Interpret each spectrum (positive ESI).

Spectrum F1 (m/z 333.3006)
#1 89.060 : 1000
#2 71.086 : 832 <C5H11+>
#3 57.070 : 760 <C4H9+>
#4 85.101 : 735 <C6H13+>
#5 59.050 : 466 <C3H7O+>
#6 151.097 : 410 <C6H15O4+>
#7 69.070 : 182 <C5H9+>
#8 95.086 : 153 <C7H11+>
#9 109.101 : 140 <C8H13+>
#10 133.086 : 140
#11 91.054 : 133 <C7H7+>
#12 81.070 : 126 <C6H9+>
#13 117.091 : 124 <C6H13O2+>
#14 83.086 : 124 <C6H11+>
#15 107.086 : 113 <C8H11+>
#16 133.101 : 100
#17 175.058 : 98
#18 97.101 : 91 <C7H13+>
#19 147.117 : 89 <C11H15+>
#20 93.070 : 80 <C7H9+>
#21 121.101 : 78
#22 119.086 : 78 <C9H11+>
#23 161.133 : 78 <C12H17+>
#24 189.073 : 74
#25 67.055 : 70 <C5H7+>
#26 203.089 : 67
#27 105.070 : 66 <C8H9+>
#28 135.117 : 65 <C10H15+>
#29 55.055 : 65 <C4H7+>
#30 161.043 : 64
#31 240.268 : 62
#32 149.133 : 59 <C11H17+>
#33 123.117 : 58 <C9H15+>
#34 95.049 : 56 <C6H7O+>
#35 111.117 : 54 <C8H15+>
#36 107.070 : 53 <C4H11O3+>
[M+H]+ of C19H40O4; a weak lead is 2-[2-(2-tridecoxyethoxy)ethoxy]ethanol, CCCCCCCCCCCCCOCCOCCOCCO or something close to it. tR 338 s.
Structure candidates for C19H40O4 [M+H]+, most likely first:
2-[2-(2-tridecoxyethoxy)ethoxy]ethanol, CCCCCCCCCCCCCOCCOCCOCCO (0.52)
2-[2-[2-(11-methyldodecoxy)ethoxy]ethoxy]ethanol, CC(C)CCCCCCCCCCOCCOCCOCCO (0.06)
not listed (0.42)

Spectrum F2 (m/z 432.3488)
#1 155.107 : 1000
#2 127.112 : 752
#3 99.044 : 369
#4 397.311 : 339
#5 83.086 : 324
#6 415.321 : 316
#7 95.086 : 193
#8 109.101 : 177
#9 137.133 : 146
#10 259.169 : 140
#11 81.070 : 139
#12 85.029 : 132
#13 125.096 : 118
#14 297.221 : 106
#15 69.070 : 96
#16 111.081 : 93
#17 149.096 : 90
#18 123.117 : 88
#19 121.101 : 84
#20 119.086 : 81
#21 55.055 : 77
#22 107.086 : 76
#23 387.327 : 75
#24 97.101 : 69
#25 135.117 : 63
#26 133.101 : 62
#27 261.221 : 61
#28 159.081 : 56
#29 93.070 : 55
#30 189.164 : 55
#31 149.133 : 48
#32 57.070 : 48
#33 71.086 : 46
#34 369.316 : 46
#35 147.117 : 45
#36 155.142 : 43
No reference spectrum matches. Tentative formulas, best first: C27H46NO3+ (96% of fragment height). If C27H46NO3+: main product ions: 415.321 C27H43O3+, 397.311 C27H41O2+, 387.327 C26H43O2+, 369.316 C26H41O+, 261.221 C18H29O+, 259.169 C17H23O2+, 189.164 C14H21+, 159.081 C11H11O+, 155.142 C10H19O+, 155.107 C9H15O2+, 149.133 C11H17+, 149.096 C10H13O+, 147.117 C11H15+, 137.133 C10H17+, 135.117 C10H15+, 127.112 C8H15O+, 123.117 C9H15+, 119.086 C9H11+, 111.081 C7H11O+, 109.101 C8H13+, 107.086 C8H11+, 99.044 C5H7O2+, 97.101 C7H13+, 95.086 C7H11+, 93.070 C7H9+, 85.029 C4H5O2+, 83.086 C6H11+, 81.070 C6H9+, 71.086 C5H11+, 69.070 C5H9+, 57.070 C4H9+, 55.055 C4H7+. Precursor loses H2O + NH3 to 397.311. tR 338 s.

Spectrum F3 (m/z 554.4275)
#1 73.029 : 1000 <C3H5O2+>
#2 89.060 : 941 <C4H9O2+>
#3 133.086 : 645
#4 71.086 : 421 <C5H11+>
#5 57.070 : 382 <C4H9+>
#6 85.101 : 282 <C6H13+>
#7 327.201 : 224 <C14H31O8+>
#8 177.112 : 189 <C8H17O4+>
#9 81.070 : 97 <C6H9+>
#10 95.086 : 87 <C7H11+>
#11 554.434 : 84
#12 87.044 : 78 <C4H7O2+>
#13 69.070 : 76 <C5H9+>
#14 99.044 : 75 <C5H7O2+>
#15 97.101 : 65 <C7H13+>
#16 93.070 : 65 <C7H9+>
#17 109.101 : 62 <C8H13+>
#18 83.086 : 59 <C6H11+>
#19 209.118 : 59 <C12H17O3+>
#20 447.347 : 58
#21 205.107 : 58 <C9H17O5+>
#22 107.086 : 56 <C8H11+>
#23 121.101 : 53
#24 103.039 : 50 <C4H7O3+>
#25 135.117 : 49 <C10H15+>
#26 509.406 : 48 <C27H57O8+>
#27 111.117 : 44 <C8H15+>
#28 163.112 : 43 <C11H15O+>
#29 145.101 : 41 <C11H13+>
#30 73.065 : 39
#31 117.091 : 39
#32 283.175 : 39
#33 99.117 : 39
#34 109.065 : 37
#35 183.210 : 37
#36 55.055 : 37
Ion C28H60NO9+, likely [M+NH4]+ of C28H56O9; structure open. A better scan would help confirm this. tR 339 s.
Structure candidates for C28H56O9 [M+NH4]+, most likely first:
CCCCCCCCCCCCCC(=O)OCCOCCOCCOCCOCCOCCOCCO (0.21)
not listed (0.79)

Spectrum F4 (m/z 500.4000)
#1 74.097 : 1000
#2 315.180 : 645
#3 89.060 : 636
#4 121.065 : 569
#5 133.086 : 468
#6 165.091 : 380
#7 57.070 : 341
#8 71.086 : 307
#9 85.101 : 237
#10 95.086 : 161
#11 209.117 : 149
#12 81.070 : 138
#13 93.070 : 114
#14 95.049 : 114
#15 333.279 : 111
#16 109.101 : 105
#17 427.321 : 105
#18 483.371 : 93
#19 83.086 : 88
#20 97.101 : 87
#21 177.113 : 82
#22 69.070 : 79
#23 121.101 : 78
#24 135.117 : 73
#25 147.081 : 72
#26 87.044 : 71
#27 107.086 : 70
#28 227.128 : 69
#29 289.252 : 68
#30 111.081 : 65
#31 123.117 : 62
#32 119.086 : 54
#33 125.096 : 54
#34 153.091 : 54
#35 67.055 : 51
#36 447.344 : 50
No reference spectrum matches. No confident formula. Small ions: 135.117 C10H15+, 123.117 C9H15+, 119.086 C9H11+, 111.081 C7H11O+, 109.101 C8H13+, 107.086 C8H11+, 97.101 C7H13+, 95.086 C7H11+, 93.070 C7H9+, 89.060 C4H9O2+, 87.044 C4H7O2+, 85.101 C6H13+, 83.086 C6H11+, 81.070 C6H9+, 74.097 C4H12N+, 71.086 C5H11+, 69.070 C5H9+, 67.055 C5H7+, 57.070 C4H9+. tR 340 s.

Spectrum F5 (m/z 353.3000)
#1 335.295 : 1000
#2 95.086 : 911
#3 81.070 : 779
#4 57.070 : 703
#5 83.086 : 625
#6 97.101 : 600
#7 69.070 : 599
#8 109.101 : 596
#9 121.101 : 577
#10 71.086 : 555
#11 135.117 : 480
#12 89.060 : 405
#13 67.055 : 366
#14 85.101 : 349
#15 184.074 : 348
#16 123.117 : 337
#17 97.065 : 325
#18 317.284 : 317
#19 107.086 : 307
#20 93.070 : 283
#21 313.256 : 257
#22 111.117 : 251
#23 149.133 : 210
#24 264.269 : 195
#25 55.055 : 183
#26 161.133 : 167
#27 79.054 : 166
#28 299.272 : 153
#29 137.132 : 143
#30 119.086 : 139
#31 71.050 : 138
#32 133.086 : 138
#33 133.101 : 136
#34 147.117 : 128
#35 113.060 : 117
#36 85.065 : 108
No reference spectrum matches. No confident formula. Small ions: 149.133 C11H17+, 147.117 C11H15+, 137.132 C10H17+, 135.117 C10H15+, 123.117 C9H15+, 119.086 C9H11+, 111.117 C8H15+, 109.101 C8H13+, 107.086 C8H11+, 97.101 C7H13+, 95.086 C7H11+, 93.070 C7H9+, 89.060 C4H9O2+, 85.101 C6H13+, 85.065 C5H9O+, 83.086 C6H11+, 81.070 C6H9+, 79.054 C6H7+, 71.086 C5H11+, 71.050 C4H7O+, 69.070 C5H9+, 67.055 C5H7+, 57.070 C4H9+, 55.055 C4H7+. tR 340 s.

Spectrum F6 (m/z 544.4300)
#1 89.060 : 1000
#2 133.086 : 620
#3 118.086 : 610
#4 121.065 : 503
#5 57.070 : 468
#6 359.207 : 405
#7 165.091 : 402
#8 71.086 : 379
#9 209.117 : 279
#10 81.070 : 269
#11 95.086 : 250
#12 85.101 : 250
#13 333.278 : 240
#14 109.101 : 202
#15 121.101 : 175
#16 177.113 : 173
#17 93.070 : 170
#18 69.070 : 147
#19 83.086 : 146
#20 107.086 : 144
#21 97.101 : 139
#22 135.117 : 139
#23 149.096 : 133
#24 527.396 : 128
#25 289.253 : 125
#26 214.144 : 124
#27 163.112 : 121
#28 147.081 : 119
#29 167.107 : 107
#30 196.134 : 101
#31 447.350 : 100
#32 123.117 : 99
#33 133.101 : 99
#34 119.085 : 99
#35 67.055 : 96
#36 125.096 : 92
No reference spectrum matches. Tentative formulas, best first: C29H58N3O6+ (96% of fragment height). Small ions: 135.117 C10H15+, 123.117 C9H15+, 119.085 C9H11+, 118.086 C5H12NO2+, 109.101 C8H13+, 107.086 C8H11+, 97.101 C7H13+, 95.086 C7H11+, 93.070 C7H9+, 89.060 C4H9O2+, 85.101 C6H13+, 83.086 C6H11+, 81.070 C6H9+, 71.086 C5H11+, 69.070 C5H9+, 67.055 C5H7+, 57.070 C4H9+. tR 340 s.

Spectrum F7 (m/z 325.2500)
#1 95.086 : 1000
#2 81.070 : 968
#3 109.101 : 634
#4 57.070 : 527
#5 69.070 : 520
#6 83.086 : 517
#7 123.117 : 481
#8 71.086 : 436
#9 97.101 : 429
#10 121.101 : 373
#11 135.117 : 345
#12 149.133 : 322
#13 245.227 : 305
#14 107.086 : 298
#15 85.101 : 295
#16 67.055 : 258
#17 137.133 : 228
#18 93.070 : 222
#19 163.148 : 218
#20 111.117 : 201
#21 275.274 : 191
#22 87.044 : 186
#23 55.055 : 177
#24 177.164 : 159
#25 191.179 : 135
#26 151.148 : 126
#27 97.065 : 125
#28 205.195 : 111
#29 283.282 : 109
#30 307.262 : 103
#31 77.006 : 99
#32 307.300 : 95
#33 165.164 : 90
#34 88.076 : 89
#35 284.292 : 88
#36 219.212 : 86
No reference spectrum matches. Tentative formulas, best first: C18H33N2O3+ (100% of fragment height). Small ions: 165.164 C12H21+, 163.148 C12H19+, 151.148 C11H19+, 149.133 C11H17+, 137.133 C10H17+, 135.117 C10H15+, 123.117 C9H15+, 111.117 C8H15+, 109.101 C8H13+, 107.086 C8H11+, 97.101 C7H13+, 95.086 C7H11+, 93.070 C7H9+, 88.076 C4H10NO+, 87.044 C4H7O2+, 85.101 C6H13+, 83.086 C6H11+, 81.070 C6H9+, 71.086 C5H11+, 69.070 C5H9+, 67.055 C5H7+, 57.070 C4H9+, 55.055 C4H7+. tR 341 s.

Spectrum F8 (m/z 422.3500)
#1 195.123 : 1000 <C8H19O5+>
#2 89.060 : 986
#3 73.029 : 835 <C3H5O2+>
#4 57.070 : 705 <C4H9+>
#5 71.086 : 674 <C5H11+>
#6 133.086 : 476
#7 85.101 : 456 <C6H13+>
#8 387.327 : 414
#9 87.044 : 267 <C4H7O2+>
#10 171.138 : 173 <C10H19O2+>
#11 95.086 : 166 <C7H11+>
#12 377.327 : 166 <C21H45O5+>
#13 223.118 : 165 <C9H19O6+>
#14 81.070 : 162 <C6H9+>
#15 69.070 : 152 <C5H9+>
#16 97.101 : 147 <C7H13+>
#17 109.101 : 147 <C8H13+>
#18 83.086 : 137 <C6H11+>
#19 151.097 : 125 <C6H15O4+>
#20 172.141 : 124
#21 369.316 : 120
#22 161.132 : 108 <C12H17+>
#23 177.112 : 108
#24 107.086 : 108 <C8H11+>
#25 121.101 : 105
#26 107.070 : 97 <C4H11O3+>
#27 135.117 : 92 <C10H15+>
#28 259.242 : 89 <C19H31+>
#29 103.039 : 89 <C4H7O3+>
#30 93.070 : 85 <C7H9+>
#31 119.086 : 83 <C9H11+>
#32 111.117 : 82 <C8H15+>
#33 133.101 : 74
#34 163.097 : 72 <C7H15O4+>
#35 123.117 : 70 <C9H15+>
#36 147.117 : 64 <C11H15+>
Tentative composition C22H48NO6+. A better scan would help confirm this. tR 341 s.
Structure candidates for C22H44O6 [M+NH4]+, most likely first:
CCCCCCCCCCCCCOCCOCCOCCOCCOC=O (in silico) (0.13)
not listed (0.87)

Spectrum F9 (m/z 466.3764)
#1 89.060 : 1000
#2 133.086 : 750
#3 239.149 : 708 <C10H23O6+>
#4 73.029 : 580 <C3H5O2+>
#5 71.086 : 429 <C5H11+>
#6 57.070 : 398 <C4H9+>
#7 85.101 : 252 <C6H13+>
#8 81.070 : 193 <C6H9+>
#9 95.086 : 145 <C7H11+>
#10 421.353 : 133 <C23H49O6+>
#11 177.112 : 121
#12 109.101 : 101 <C8H13+>
#13 69.070 : 95 <C5H9+>
#14 125.096 : 89
#15 151.097 : 80 <C6H15O4+>
#16 87.044 : 78 <C4H7O2+>
#17 121.101 : 73
#18 107.086 : 71 <C8H11+>
#19 83.086 : 69 <C6H11+>
#20 103.075 : 62 <C5H11O2+>
#21 99.044 : 60 <C5H7O2+>
#22 447.344 : 58
#23 135.117 : 58 <C10H15+>
#24 97.101 : 56 <C7H13+>
#25 195.123 : 56 <C8H19O5+>
#26 93.070 : 51 <C7H9+>
#27 103.039 : 50 <C4H7O3+>
#28 149.133 : 48 <C11H17+>
#29 67.055 : 48 <C5H7+>
#30 267.143 : 45 <C11H23O7+>
#31 147.117 : 44 <C11H15+>
#32 123.117 : 43 <C9H15+>
#33 119.086 : 43 <C9H11+>
#34 137.133 : 38
#35 107.070 : 38
#36 161.133 : 38
Tentative composition C24H52NO7+. A better scan would help confirm this. tR 341 s.
Structure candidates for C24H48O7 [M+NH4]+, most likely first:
CCCCCCCCCCCCCC(=O)OCCOCCOCCOCCOCCO (0.04)
CCCCCCCCCCCCCOCCOCCOCCOCCOCCOC=O (in silico) (0.04)
CCCCCCCCCCCCOCCOCCOCCOCCOCCOC(C)=O (0.03)
not listed (0.89)

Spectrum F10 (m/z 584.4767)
#1 89.060 : 1000 <C4H9O2+>
#2 133.086 : 574
#3 71.086 : 221 <C5H11+>
#4 57.070 : 197 <C4H9+>
#5 177.112 : 176 <C8H17O4+>
#6 85.101 : 154 <C6H13+>
#7 371.229 : 79 <C16H35O9+>
#8 73.065 : 67 <C4H9O+>
#9 97.101 : 65 <C7H13+>
#10 87.044 : 61 <C4H7O2+>
#11 83.086 : 53 <C6H11+>
#12 95.086 : 50 <C7H11+>
#13 81.070 : 49 <C6H9+>
#14 117.091 : 45 <C6H13O2+>
#15 285.278 : 44 <C18H37O2+>
#16 69.070 : 42 <C5H9+>
#17 447.348 : 41
#18 567.447 : 40
#19 183.102 : 40
#20 195.102 : 36
#21 109.101 : 33
#22 111.117 : 32
[M+NH4]+ of C30H62O9; a weak lead is CCCCCCCCCCCCCCOCCOCCOCCOCCOCCOCCOCCOCCO or something close to it. tR 341 s.
Structure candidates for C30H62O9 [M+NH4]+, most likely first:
CCCCCCCCCCCCCCOCCOCCOCCOCCOCCOCCOCCOCCO (0.58)
not listed (0.42)

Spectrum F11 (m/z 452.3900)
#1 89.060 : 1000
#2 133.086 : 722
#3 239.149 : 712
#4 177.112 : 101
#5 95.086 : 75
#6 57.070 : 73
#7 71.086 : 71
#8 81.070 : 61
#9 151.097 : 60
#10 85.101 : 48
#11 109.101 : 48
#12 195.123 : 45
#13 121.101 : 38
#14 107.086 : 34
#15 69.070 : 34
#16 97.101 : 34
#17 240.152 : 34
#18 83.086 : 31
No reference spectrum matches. No confident formula. Small ions: 95.086 C7H11+, 89.060 C4H9O2+, 81.070 C6H9+, 71.086 C5H11+, 57.070 C4H9+. tR 342 s.

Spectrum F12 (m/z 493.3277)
#1 493.329 : 1000 <C30H46NaO4+ precursor>
#2 363.172 : 188
#3 307.109 : 109
#4 251.047 : 91
#5 364.176 : 73
#6 81.070 : 72 <C6H9+>
#7 95.086 : 66 <C7H11+>
#8 419.234 : 61
#9 109.101 : 58 <C8H13+>
#10 57.070 : 45 <C4H9+>
#11 107.085 : 44 <C8H11+>
#12 121.101 : 42
#13 420.239 : 37
#14 135.117 : 37 <C10H15+>
#15 308.112 : 35
#16 147.117 : 35 <C11H15+>
#17 93.070 : 33 <C7H9+>
#18 127.112 : 32 <C8H15O+>
#19 133.101 : 31
#20 149.133 : 30 <C11H17+>
#21 119.085 : 27 <C9H11+>
#22 69.070 : 25 <C5H9+>
#23 125.096 : 24
#24 123.117 : 24 <C9H15+>
#25 83.086 : 23 <C6H11+>
#26 71.086 : 23 <C5H11+>
#27 159.117 : 22 <C12H15+>
#28 97.101 : 21 <C7H13+>
#29 252.050 : 20
#30 97.065 : 19 <C6H9O+>
#31 105.070 : 18 <C8H9+>
#32 89.060 : 18
#33 155.107 : 18 <C9H15O2+>
#34 161.096 : 17 <C11H13O+>
#35 475.299 : 17
#36 163.112 : 16 <C11H15O+>
Tentative composition C30H46NaO4+. tR 342 s.

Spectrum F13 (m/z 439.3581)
#1 439.358 : 1000 <C30H47O2+ precursor>
#2 409.347 : 322 <C29H45O+>
#3 421.347 : 309 <C30H45O+>
#4 259.206 : 136 <C18H27O+>
#5 95.084 : 104
#6 135.115 : 46
#7 175.148 : 46 <C13H19+>
#8 109.099 : 45
#9 81.068 : 45
#10 121.099 : 44
#11 283.204 : 41
#12 410.350 : 38
#13 422.352 : 38
#14 149.130 : 38
#15 163.148 : 35 <C12H19+>
#16 107.084 : 32
#17 189.164 : 28 <C14H21+>
#18 123.115 : 28
#19 403.336 : 27 <C30H43+>
#20 203.143 : 25 <C14H19O+>
#21 391.337 : 24 <C29H43+>
#22 133.099 : 24
#23 147.115 : 22
#24 365.284 : 22 <C26H37O+>
#25 97.099 : 21
#26 137.130 : 21
#27 93.068 : 21
#28 95.090 : 21
#29 69.069 : 21
#30 119.084 : 20
#31 161.130 : 20
#32 191.180 : 18 <C14H23+>
#33 83.084 : 18
#34 313.252 : 18 <C22H33O+>
#35 215.144 : 16 <C15H19O+>
#36 187.148 : 16 <C14H19+>
Tentative composition C30H47O2+. A better scan would help confirm this. tR 342 s.

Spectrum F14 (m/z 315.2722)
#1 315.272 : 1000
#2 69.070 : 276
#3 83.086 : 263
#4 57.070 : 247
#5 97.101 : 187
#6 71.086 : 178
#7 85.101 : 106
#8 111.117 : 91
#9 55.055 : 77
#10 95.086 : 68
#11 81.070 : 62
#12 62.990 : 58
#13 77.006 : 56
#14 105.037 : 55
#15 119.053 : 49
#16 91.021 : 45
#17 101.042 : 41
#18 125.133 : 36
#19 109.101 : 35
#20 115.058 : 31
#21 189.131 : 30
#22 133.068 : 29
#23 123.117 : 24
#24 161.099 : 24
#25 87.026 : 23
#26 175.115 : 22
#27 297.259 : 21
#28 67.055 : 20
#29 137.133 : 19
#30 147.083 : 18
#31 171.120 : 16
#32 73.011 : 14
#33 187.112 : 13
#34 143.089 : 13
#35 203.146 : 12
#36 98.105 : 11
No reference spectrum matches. Tentative formulas, best first: C19H39OS+ (100% of fragment height). Small ions: 125.133 C9H17+, 111.117 C8H15+, 109.101 C8H13+, 97.101 C7H13+, 95.086 C7H11+, 85.101 C6H13+, 83.086 C6H11+, 81.070 C6H9+, 71.086 C5H11+, 69.070 C5H9+, 67.055 C5H7+, 57.070 C4H9+, 55.055 C4H7+. tR 343 s.

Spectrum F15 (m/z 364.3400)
#1 89.060 : 1000
#2 151.097 : 763 <C6H15O4+>
#3 71.086 : 248 <C5H11+>
#4 57.070 : 222 <C4H9+>
#5 133.086 : 213
#6 85.101 : 156 <C6H13+>
#7 347.318 : 76 <C20H43O4+>
#8 107.070 : 67 <C4H11O3+>
#9 69.070 : 45 <C5H9+>
#10 81.070 : 44 <C6H9+>
#11 95.086 : 43 <C7H11+>
#12 83.086 : 40 <C6H11+>
#13 97.101 : 38
#14 109.101 : 36
[M+NH4]+ of C20H42O4; a weak lead is 2-[2-(2-tetradecoxyethoxy)ethoxy]ethanol, CCCCCCCCCCCCCCOCCOCCOCCO or something close to it. tR 343 s.
Structure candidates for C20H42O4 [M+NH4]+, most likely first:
2-[2-(2-tetradecoxyethoxy)ethoxy]ethanol, CCCCCCCCCCCCCCOCCOCCOCCO (0.59)
not listed (0.41)

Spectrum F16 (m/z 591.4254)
#1 411.363 : 1000 <C29H47O+>
#2 81.070 : 159 <C6H9+>
#3 412.366 : 101
#4 429.373 : 48 <C29H49O2+>
#5 95.086 : 43 <C7H11+>
#6 157.101 : 33
#7 107.049 : 32
[M+H]+ of C35H58O7; a weak lead is CCC(CCC(C)C1CCC2C3C(=O)C=C4CC(OC5OC(CO)C(O)C(O)C5O)CCC4(C)C3CCC12C)C(C)C or something close to it. tR 343 s.
Structure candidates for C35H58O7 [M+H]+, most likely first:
CCC(CCC(C)C1CCC2C3C(=O)C=C4CC(OC5OC(CO)C(O)C(O)C5O)CCC4(C)C3CCC12C)C(C)C (0.67)
not listed (0.33)

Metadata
Species: Homo sapiens
Instrument: Q Exactive
Study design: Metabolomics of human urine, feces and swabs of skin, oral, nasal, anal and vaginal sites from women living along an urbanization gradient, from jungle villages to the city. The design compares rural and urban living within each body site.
Extract: ethanol-water (9:1)
Material: oral cavity
Method: C18 positive ESI, Q Exactive
Clinical group: healthy
Data set: Amerindians UrbanizationGradient
Keywords: feces, urine, skin, urban
